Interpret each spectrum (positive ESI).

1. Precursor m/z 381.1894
95.049 3 = C6H7O+; 99.044 3 = C5H7O2+; 123.044 9 = C7H7O2+; 167.069 3 = C7H12NaO3+; 225.110 4 = C10H18NaO4+ (loss of C8H12O3); 228.042 11; 265.105 7 = C12H18NaO5+ (loss of C6H12O2); 265.142 3 = C13H22NaO4+ (loss of C5H8O3); 271.060 7; 279.120 3 = C13H20NaO5+ (loss of C5H10O2); 323.146 4 = C15H24NaO6+ (loss of C3H6O); 323.184 4 = C16H28NaO5+ (loss of C2H2O2); 363.179 8 = C18H28NaO6+ (loss of H2O); 381.189 100 = precursor
Ion formula probably C18H30NaO7+. This spectrum alone may not be enough to confirm it. (p = 0.65). RT = 539 s

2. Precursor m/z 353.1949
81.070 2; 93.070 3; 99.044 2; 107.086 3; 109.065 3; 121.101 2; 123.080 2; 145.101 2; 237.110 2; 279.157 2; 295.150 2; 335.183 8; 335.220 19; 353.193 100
By mass alone: 145.101 C11H13+, 123.080 C8H11O+, 121.101 C9H13+, 109.065 C7H9O+, 107.086 C8H11+, 99.044 C5H7O2+, 93.070 C7H9+, 81.070 C6H9+. RT = 542 s

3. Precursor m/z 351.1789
93.070 2 = C7H9+; 95.049 1 = C6H7O+; 99.044 2 = C5H7O2+; 109.065 2 = C7H9O+; 121.065 2 = C8H9O+; 123.080 1 = C8H11O+; 161.071 6; 223.131 1 = C11H20NaO3+ (loss of C6H8O3); 251.126 2 = C12H20NaO4+ (loss of C5H8O2); 277.155 8; 293.172 12 = C15H26NaO4+ (loss of C2H2O2); 333.168 3 = C17H26NaO5+ (loss of H2O); 333.206 2; 351.178 100 = precursor
C17H28NaO6+; most likely C17H28O6 as [M+Na]+. No structure assigned. This scan alone may not settle the call. (p = 0.81). RT = 543 s

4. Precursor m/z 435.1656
107.049 18 = C7H7O+; 145.065 10 = C10H9O+; 167.071 60 = C9H11O3+; 171.065 8 = C8H11O4+; 181.050 100 = C9H9O4+; 187.075 9 = C12H11O2+; 201.055 8 = C12H9O3+; 205.086 7 = C12H13O3+; 218.058 7; 221.081 9 = C12H13O4+; 233.081 76 = C13H13O4+; 263.092 11 = C14H15O5+ (loss of C8H12O4); 387.145 8 = C21H23O7+ (loss of CH4O2); 417.154 31 = C22H25O8+ (loss of H2O)
[M+H]+ of C22H26O9; a weak lead is Ciwujiatone, COc1cc(C(=O)C2COC(c3cc(OC)c(O)c(OC)c3)C2CO)cc(OC)c1O or something close to it. Class: Furanoid lignans. (p = 0.51). RT = 544 s.
Chance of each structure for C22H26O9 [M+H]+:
Ciwujiatone, COc1cc(C(=O)C2COC(c3cc(OC)c(O)c(OC)c3)C2CO)cc(OC)c1O, p=0.45
not listed, p=0.55

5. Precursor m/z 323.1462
80.023 11; 81.070 6 = C6H9+; 83.049 16 = C5H7O+; 101.060 24 = C5H9O2+; 107.086 6 = C8H11+; 109.065 7 = C7H9O+; 111.081 11 = C7H11O+; 123.042 100 = C5H8NaO2+; 123.081 6 = C8H11O+; 153.091 8 = C9H13O2+ (loss of C6H11NaO4); 167.068 7 = C7H12NaO3+ (loss of C8H12O3); 223.094 31 = C10H16NaO4+ (loss of C5H8O2); 305.174 8; 323.146 92 = precursor
C15H24NaO6+; most likely C15H24O6 as [M+Na]+. No structure assigned. (p = 0.90). RT = 546 s

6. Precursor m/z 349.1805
107.049 97 = C7H7O+; 117.070 4 = C9H9+; 121.065 6 = C8H9O+; 131.049 4; 133.065 20 = C9H9O+; 144.057 10; 145.065 22 = C10H9O+; 147.081 17 = C10H11O+; 171.081 5 = C12H11O+ (loss of C11H14O2); 173.060 100 = C11H9O2+ (loss of C12H16O); 185.096 5 = C13H13O+ (loss of C10H12O2); 187.112 9 = C13H15O+ (loss of C10H10O2); 189.128 8 = C13H17O+ (loss of C10H8O2); 305.154 5 = C21H21O2+ (loss of C2H4O)
Ion formula probably C23H25O3+. (p = 0.58). RT = 547 s

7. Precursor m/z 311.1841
93.070 6 = C7H9+; 95.086 7 = C7H11+; 99.044 5 = C5H7O2+; 105.070 5 = C8H9+; 107.086 10 = C8H11+; 109.065 7 = C7H9O+; 109.101 6 = C8H13+; 111.081 7 = C7H11O+; 119.086 7 = C9H11+ (loss of C6H17NaO5); 125.060 12 = C7H9O2+ (loss of C8H19NaO3); 125.096 8 = C8H13O+ (loss of C7H15NaO4); 171.117 8 = C13H15+ (loss of C2H13NaO5); 209.117 17 = C12H17O3+ (loss of C3H11NaO2); 311.182 100 = precursor
Ion formula probably C15H28NaO5+. Another ion of the same compound would help confirm this. (p = 0.78). RT = 549 s

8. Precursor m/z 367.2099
99.044 2; 111.042 1; 167.068 2 = C7H12NaO3+; 195.099 2 = C9H16NaO3+ (loss of C9H16O3); 207.101 2; 233.115 3 = C12H18NaO3+ (loss of C6H14O3); 251.126 53 = C12H20NaO4+ (loss of C6H12O2); 265.142 2 = C13H22NaO4+ (loss of C5H10O2); 291.156 4 = C15H24NaO4+ (loss of C3H8O2); 293.136 6 = C14H22NaO5+ (loss of C4H10O); 309.167 13 = C15H26NaO5+ (loss of C3H6O); 331.189 1; 349.199 16 = C18H30NaO5+ (loss of H2O); 367.210 100 = precursor
C18H32NaO6+; most likely C18H32O6 as [M+Na]+. No structure assigned. (p = 0.88). RT = 550 s

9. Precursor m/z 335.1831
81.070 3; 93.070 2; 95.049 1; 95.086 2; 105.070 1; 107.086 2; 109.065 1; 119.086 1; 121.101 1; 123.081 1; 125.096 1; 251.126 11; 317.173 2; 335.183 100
Precursor loses H2O to 317.173. By mass alone: 125.096 C8H13O+, 123.081 C8H11O+, 121.101 C9H13+, 119.086 C9H11+, 109.065 C7H9O+, 107.086 C8H11+, 105.070 C8H9+, 95.086 C7H11+, 95.049 C6H7O+, 93.070 C7H9+, 81.070 C6H9+. Ranked ion formulas (unconfirmed): C17H28NaO5+ (score 0.29, explains 100%). RT = 552 s

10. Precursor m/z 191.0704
91.054 27 = C7H7+ (loss of C4H4O3); 93.070 27 = C7H9+ (loss of C4H2O3); 103.054 28 = C8H7+ (loss of C3H4O3); 105.070 59 = C8H9+ (loss of C3H2O3); 107.086 40 = C8H11+ (loss of C3O3); 119.086 83 = C9H11+ (loss of C2O3); 121.101 28; 131.086 73; 133.101 100; 145.101 52; 163.076 37 = C10H11O2+ (loss of CO); 163.112 42; 173.133 50; 191.069 36 = precursor
Composition C11H11O3+; not identified further. (p = 0.96). RT = 555 s

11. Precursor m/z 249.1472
93.070 6 = C7H9+ (loss of C6H13NaO3); 105.070 6 = C8H9+ (loss of C5H13NaO3); 109.065 5 = C7H9O+ (loss of C6H13NaO2); 119.086 5 = C9H11+ (loss of C4H11NaO3); 121.065 6 = C8H9O+ (loss of C5H13NaO2); 131.086 6 = C10H11+ (loss of C3H11NaO3); 135.081 5 = C9H11O+ (loss of C4H11NaO2); 145.101 5 = C11H13+ (loss of C2H9NaO3); 151.039 16; 189.128 7 = C13H17O+ (loss of H5NaO2); 191.106 6; 231.102 5; 231.138 8; 249.147 100 = precursor
Ion formula probably C13H22NaO3+. Another ion of the same compound would help confirm this. (p = 0.57). RT = 555 s

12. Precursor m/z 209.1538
91.054 38 = C7H7+ (loss of C6H14O2); 93.070 38 = C7H9+ (loss of C6H12O2); 103.054 37 = C8H7+ (loss of C5H14O2); 106.041 27 = C7H6O+•; 107.086 19 = C8H11+ (loss of C5H10O2); 121.065 65 = C8H9O+ (loss of C5H12O); 125.060 22 = C7H9O2+ (loss of C6H12); 131.049 24; 145.029 41; 149.060 83; 149.096 20 = C10H13O+ (loss of C3H8O); 151.112 25 = C10H15O+ (loss of C3H6O); 177.055 100; 191.071 52
Ion formula probably C13H21O2+. (p = 0.63). RT = 556 s

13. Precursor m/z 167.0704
79.055 14 = C6H7+ (loss of C3H4O3); 81.070 14 = C6H9+ (loss of C3H2O3); 84.960 11; 91.054 6 = C7H7+ (loss of C2H4O3); 93.070 18 = C7H9+ (loss of C2H2O3); 95.086 14 = C7H11+ (loss of C2O3); 107.086 33; 109.065 15 = C7H9O+ (loss of C2H2O2); 121.101 16; 123.044 17 = C7H7O2+ (loss of C2H4O); 124.052 8 = C7H8O2+•; 131.086 6; 149.096 17; 167.071 100 = precursor
C9H11O3+; most likely C9H10O3 as [M+H]+. No structure assigned. (p = 0.85). RT = 557 s

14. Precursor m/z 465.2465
107.086 2 = C8H11+; 109.065 3 = C7H9O+; 123.043 3; 151.073 11 = C7H12NaO2+; 163.074 3 = C8H12NaO2+; 167.069 3; 195.100 4 = C9H16NaO3+; 251.126 21 = C12H20NaO4+; 281.136 3 = C13H22NaO5+ (loss of C10H16O3); 309.166 3; 349.161 3; 407.204 6 = C20H32NaO7+ (loss of C3H6O); 447.239 6; 465.244 100 = precursor
Ion formula probably C23H38NaO8+. (p = 0.59). RT = 558 s

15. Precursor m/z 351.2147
93.070 1 = C7H9+; 99.044 1 = C5H7O2+; 107.086 1 = C8H11+; 109.065 1 = C7H9O+; 125.096 1 = C8H13O+; 149.096 1 = C10H13O+; 235.094 12 = C11H16NaO4+ (loss of C7H16O); 251.125 2 = C12H20NaO4+ (loss of C6H12O); 277.107 1; 293.136 3 = C14H22NaO5+ (loss of C4H10); 293.172 1 = C15H26NaO4+ (loss of C3H6O); 333.168 1; 333.205 3 = C18H30NaO4+ (loss of H2O); 351.215 100 = precursor
Ion formula probably C18H32NaO5+. (p = 0.61). RT = 559 s

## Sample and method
Organism or sample type: Solanum lycopersicum
Instrument: Q Exactive
Study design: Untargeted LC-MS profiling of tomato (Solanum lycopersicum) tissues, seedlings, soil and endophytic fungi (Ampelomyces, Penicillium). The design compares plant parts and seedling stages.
Extract: methanol-water (1:1)
Material: Seed
Method: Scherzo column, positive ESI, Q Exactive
Dataset: Tomato Endophyte Positive Mode
Repository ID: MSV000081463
